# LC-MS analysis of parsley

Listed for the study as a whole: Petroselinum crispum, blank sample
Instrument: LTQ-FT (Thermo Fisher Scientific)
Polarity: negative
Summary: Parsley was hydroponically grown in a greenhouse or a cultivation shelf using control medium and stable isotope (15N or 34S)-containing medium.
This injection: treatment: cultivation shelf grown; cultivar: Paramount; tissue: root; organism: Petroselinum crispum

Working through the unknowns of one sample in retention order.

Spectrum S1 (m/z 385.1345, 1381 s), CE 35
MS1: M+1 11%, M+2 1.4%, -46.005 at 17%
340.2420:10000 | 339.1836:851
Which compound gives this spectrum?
Ion formula probably C14H25O12-. This ion alone may not settle the call. Much of the strong signal is not assigned to this ion.

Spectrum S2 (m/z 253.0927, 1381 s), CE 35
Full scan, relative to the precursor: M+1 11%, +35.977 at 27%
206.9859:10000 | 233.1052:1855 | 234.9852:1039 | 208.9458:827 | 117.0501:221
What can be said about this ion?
Ion formula probably C9H17O8-. A better scan would help confirm this. Much of the strong signal is not assigned to this ion.

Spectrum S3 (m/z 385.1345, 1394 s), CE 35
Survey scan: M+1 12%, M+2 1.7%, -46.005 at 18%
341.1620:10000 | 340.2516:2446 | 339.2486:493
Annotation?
The ion is C14H25O12-. This ion alone may not settle the call. Much of the strong signal is not assigned to this ion.

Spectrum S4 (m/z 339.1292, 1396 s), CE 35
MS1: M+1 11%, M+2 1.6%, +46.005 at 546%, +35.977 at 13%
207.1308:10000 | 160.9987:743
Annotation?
The ion is C13H23O10-. A better scan would help confirm this. Much of the strong signal is not assigned to this ion.

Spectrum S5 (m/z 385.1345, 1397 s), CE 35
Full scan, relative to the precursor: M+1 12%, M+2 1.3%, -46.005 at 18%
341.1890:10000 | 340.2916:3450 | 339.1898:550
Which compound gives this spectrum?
The ion is C14H25O12-. This ion alone may not settle the call. Much of the strong signal is not assigned to this ion.

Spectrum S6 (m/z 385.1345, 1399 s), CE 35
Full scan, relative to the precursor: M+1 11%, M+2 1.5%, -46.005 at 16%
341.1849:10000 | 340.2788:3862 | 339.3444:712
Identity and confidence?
The ion is C14H25O12-. This ion alone may not settle the call. Much of the strong signal is not assigned to this ion.

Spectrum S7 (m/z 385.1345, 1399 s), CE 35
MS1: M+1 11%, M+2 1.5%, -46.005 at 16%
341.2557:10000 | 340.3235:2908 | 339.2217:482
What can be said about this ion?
The ion is C14H25O12-. This ion alone may not settle the call. Much of the strong signal is not assigned to this ion.

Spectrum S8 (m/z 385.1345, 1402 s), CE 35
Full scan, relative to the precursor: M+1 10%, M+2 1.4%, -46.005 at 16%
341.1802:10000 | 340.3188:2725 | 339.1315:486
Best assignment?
Ion formula probably C14H25O12-. Much of the strong signal is not assigned to this ion.

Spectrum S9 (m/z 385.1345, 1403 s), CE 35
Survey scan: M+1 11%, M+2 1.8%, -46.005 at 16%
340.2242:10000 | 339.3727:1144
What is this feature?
The ion is C14H25O12-. This ion alone may not settle the call. Much of the strong signal is not assigned to this ion.

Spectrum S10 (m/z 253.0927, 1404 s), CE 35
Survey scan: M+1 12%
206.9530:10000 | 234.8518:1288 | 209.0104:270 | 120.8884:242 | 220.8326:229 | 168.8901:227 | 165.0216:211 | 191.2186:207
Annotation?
Ion formula probably C9H17O8-. A better scan would help confirm this. Much of the strong signal is not assigned to this ion.

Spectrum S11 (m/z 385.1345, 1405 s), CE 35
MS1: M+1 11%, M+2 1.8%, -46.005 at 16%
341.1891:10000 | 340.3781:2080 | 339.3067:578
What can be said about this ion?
Ion formula probably C14H25O12-. This ion alone may not settle the call. Much of the strong signal is not assigned to this ion.

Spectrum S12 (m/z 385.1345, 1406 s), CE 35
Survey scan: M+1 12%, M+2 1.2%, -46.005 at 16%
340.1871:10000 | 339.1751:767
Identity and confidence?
The ion is C14H25O12-. This ion alone may not settle the call. Much of the strong signal is not assigned to this ion.

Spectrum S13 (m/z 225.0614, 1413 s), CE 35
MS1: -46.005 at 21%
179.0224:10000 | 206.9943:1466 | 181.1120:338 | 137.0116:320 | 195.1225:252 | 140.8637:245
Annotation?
The ion is C7H13O8-. A better scan would help confirm this. Much of the strong signal is not assigned to this ion.

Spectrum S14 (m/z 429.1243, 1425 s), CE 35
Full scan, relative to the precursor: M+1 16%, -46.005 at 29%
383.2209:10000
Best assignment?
Ion formula probably C15H25O14-. A better scan would help confirm this. Much of the strong signal is not assigned to this ion.

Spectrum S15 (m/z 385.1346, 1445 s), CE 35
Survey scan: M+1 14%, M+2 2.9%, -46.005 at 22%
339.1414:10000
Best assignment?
The ion is C14H25O12-. This ion alone may not settle the call. Much of the strong signal is not assigned to this ion.

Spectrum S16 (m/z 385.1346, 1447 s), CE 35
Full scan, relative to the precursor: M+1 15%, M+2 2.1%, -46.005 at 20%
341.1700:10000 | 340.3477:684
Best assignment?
The ion is C14H25O12-. This ion alone may not settle the call. Much of the strong signal is not assigned to this ion.

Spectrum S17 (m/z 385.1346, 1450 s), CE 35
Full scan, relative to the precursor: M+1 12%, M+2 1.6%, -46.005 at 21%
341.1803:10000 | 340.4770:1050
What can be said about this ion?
The ion is C14H25O12-. This ion alone may not settle the call. Much of the strong signal is not assigned to this ion.

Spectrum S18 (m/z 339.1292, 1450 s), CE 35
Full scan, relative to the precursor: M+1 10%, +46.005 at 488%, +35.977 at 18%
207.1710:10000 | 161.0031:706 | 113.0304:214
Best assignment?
The ion is C13H23O10-. A better scan would help confirm this. Much of the strong signal is not assigned to this ion.

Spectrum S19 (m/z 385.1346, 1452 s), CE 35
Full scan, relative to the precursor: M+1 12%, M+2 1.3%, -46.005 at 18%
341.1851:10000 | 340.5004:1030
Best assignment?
The ion is C14H25O12-. This ion alone may not settle the call. Much of the strong signal is not assigned to this ion.

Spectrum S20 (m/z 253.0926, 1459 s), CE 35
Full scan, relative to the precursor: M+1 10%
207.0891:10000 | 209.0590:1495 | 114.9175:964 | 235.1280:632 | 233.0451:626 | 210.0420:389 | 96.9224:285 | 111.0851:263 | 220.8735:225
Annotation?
Ion formula probably C9H17O8-.

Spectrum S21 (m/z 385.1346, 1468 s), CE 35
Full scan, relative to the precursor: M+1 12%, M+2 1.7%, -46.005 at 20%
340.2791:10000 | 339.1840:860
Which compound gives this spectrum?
The ion is C14H25O12-. This ion alone may not settle the call. Much of the strong signal is not assigned to this ion.

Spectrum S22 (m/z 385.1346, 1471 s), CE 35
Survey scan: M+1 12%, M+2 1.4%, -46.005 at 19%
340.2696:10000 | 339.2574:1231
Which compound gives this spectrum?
The ion is C14H25O12-. This ion alone may not settle the call. Much of the strong signal is not assigned to this ion.

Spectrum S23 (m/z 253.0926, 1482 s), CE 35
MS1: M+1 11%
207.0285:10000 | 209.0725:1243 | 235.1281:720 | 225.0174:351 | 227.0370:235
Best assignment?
Ion formula probably C9H17O8-. A better scan would help confirm this. Much of the strong signal is not assigned to this ion.

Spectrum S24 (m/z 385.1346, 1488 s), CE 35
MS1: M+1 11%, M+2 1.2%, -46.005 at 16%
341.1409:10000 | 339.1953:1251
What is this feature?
The ion is C14H25O12-. This ion alone may not settle the call.

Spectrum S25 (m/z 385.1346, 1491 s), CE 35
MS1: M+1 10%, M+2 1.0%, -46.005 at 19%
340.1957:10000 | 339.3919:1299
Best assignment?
The ion is C14H25O12-. This ion alone may not settle the call. Much of the strong signal is not assigned to this ion.

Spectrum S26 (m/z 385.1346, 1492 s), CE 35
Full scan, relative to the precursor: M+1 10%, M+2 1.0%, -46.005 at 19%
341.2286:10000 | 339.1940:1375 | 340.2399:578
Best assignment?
The ion is C14H25O12-. This ion alone may not settle the call. Much of the strong signal is not assigned to this ion.

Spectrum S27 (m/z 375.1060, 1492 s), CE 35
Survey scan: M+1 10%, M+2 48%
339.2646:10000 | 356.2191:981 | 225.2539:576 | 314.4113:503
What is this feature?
Ion formula probably C13H24ClO10-. This ion alone may not settle the call. Much of the strong signal is not assigned to this ion.

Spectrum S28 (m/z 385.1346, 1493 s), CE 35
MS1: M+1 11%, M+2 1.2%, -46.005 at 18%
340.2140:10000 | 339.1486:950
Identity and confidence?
The ion is C14H25O12-. This ion alone may not settle the call. Much of the strong signal is not assigned to this ion.

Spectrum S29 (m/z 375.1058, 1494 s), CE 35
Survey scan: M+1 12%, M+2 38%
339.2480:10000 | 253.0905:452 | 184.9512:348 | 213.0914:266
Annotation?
Ion formula probably C13H24ClO10-. This ion alone may not settle the call. Much of the strong signal is not assigned to this ion.

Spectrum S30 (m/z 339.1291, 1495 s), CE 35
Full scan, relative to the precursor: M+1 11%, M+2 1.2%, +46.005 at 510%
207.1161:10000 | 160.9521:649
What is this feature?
The ion is C13H23O10-. A better scan would help confirm this. Much of the strong signal is not assigned to this ion.
